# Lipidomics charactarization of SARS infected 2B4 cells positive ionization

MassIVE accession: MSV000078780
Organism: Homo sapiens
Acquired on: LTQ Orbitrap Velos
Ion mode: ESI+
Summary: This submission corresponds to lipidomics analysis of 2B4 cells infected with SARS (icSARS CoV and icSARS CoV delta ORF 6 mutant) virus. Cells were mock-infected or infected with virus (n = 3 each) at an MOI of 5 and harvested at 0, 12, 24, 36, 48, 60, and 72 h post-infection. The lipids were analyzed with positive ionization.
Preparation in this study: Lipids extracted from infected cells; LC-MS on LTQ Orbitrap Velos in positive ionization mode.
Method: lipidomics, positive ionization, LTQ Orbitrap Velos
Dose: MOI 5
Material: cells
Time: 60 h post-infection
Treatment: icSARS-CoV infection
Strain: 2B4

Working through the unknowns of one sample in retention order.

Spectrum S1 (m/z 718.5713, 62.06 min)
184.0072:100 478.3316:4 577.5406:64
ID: Tentative composition C40H81NO7P+. This scan alone may not settle the call.

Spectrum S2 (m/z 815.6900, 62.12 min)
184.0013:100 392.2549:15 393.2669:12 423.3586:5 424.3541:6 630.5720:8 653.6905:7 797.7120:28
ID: Tentative composition C47H96N2O6P+. This scan alone may not settle the call.

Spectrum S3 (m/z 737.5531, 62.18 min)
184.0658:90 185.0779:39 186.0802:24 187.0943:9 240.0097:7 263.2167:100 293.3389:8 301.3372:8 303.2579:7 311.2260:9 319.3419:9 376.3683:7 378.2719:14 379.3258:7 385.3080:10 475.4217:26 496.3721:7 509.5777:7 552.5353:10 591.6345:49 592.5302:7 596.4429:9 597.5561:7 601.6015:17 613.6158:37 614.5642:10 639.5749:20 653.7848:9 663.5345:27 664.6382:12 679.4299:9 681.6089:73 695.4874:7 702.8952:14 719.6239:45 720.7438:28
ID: Tentative composition C42H78N2O6P+. This scan alone may not settle the call.

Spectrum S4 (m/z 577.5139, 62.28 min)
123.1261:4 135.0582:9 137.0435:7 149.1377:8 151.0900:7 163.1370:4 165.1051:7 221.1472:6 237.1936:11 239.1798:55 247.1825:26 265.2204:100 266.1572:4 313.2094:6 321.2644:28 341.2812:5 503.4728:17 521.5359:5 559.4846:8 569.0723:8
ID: Ion formula C37H69O4+; adduct and structure open. This scan alone may not settle the call.

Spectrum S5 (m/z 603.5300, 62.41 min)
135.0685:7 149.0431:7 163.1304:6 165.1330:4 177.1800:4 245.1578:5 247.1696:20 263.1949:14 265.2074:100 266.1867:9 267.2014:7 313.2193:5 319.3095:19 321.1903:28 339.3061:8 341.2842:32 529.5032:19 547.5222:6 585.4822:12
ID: Tentative composition C39H71O4+.

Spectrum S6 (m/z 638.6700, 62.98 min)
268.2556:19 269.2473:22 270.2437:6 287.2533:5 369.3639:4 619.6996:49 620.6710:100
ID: Likely inorganic or metal-containing ion. This scan alone may not settle the call.

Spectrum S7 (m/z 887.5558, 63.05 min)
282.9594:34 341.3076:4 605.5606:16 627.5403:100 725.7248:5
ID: Likely the lipid PI 38:4 (C47H83O13P, [M+H]+). This scan alone may not settle the call.
Peak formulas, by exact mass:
  627.5403 C38H76O4P+

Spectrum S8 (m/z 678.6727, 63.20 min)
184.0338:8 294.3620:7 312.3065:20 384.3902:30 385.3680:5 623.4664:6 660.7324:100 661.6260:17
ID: Tentative composition C44H88NO3+. This scan alone may not settle the call.

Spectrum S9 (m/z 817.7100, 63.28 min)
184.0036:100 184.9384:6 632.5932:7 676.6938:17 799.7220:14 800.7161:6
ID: Ion formula C47H98N2O6P+; adduct and structure open.

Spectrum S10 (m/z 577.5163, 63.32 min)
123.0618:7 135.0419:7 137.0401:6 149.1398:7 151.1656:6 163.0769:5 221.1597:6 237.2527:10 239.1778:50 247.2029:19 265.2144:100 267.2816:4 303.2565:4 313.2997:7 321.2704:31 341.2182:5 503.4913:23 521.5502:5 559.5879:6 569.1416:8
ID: Tentative composition C37H69O4+. This scan alone may not settle the call.
Peak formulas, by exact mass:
  239.1778 C18H23+
  247.2029 C17H27O+
  265.2144 C17H29O2+

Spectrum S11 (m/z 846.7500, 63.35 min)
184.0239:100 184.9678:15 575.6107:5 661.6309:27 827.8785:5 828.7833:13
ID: Tentative composition C53H100NO6+. This scan alone may not settle the call.

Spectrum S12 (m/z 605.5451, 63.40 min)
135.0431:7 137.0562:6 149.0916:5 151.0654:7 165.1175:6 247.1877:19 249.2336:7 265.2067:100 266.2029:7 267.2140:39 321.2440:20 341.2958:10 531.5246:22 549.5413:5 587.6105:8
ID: Tentative composition C39H73O4+. This scan alone may not settle the call.

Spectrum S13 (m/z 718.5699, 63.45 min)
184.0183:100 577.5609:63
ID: Tentative composition C40H81NO7P+. This scan alone may not settle the call. Much of the strong signal is not assigned to this ion.

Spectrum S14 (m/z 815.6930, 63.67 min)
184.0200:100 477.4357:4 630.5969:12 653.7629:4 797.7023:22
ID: Tentative composition C47H96N2O6P+. This scan alone may not settle the call.

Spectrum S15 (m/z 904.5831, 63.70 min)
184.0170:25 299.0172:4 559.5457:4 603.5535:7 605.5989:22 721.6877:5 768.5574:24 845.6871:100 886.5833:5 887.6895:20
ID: Tentative composition C47H87NO13P+. Much of the strong signal is not assigned to this ion.

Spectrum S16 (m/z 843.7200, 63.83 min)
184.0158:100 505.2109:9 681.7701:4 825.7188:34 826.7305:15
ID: Tentative composition C49H100N2O6P+. This scan alone may not settle the call.
